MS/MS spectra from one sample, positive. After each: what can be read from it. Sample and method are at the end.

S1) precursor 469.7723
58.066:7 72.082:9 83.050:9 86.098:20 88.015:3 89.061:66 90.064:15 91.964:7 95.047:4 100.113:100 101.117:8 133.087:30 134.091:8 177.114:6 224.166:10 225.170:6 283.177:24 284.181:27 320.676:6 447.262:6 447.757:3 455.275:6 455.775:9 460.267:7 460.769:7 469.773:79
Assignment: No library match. Formula: undetermined. By mass alone: 133.087 C6H13O3+, 100.113 C6H14N+, 89.061 C4H9O2+, 86.098 C5H12N+. Retention time: 313 s.

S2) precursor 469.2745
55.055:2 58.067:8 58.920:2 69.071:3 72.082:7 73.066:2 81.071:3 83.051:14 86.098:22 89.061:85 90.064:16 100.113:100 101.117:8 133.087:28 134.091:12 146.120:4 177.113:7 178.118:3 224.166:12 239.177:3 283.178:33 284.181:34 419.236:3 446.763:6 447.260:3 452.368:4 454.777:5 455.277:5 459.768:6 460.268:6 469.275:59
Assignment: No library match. Formula: undetermined. By mass alone: 133.087 C6H13O3+, 100.113 C6H14N+, 86.098 C5H12N+. Retention time: 313 s.

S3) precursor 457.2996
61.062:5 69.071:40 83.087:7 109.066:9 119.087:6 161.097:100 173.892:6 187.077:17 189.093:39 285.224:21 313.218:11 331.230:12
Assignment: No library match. Formula: undetermined. By mass alone: 119.087 C9H11+, 109.066 C7H9O+, 83.087 C6H11+. Retention time: 315 s.

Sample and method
Organism or sample type: Solanum tuberosum
Mass spectrometer: Orbitrap
Extract: methanol with 1% acetic acid
Material: tuber skin (periderm)
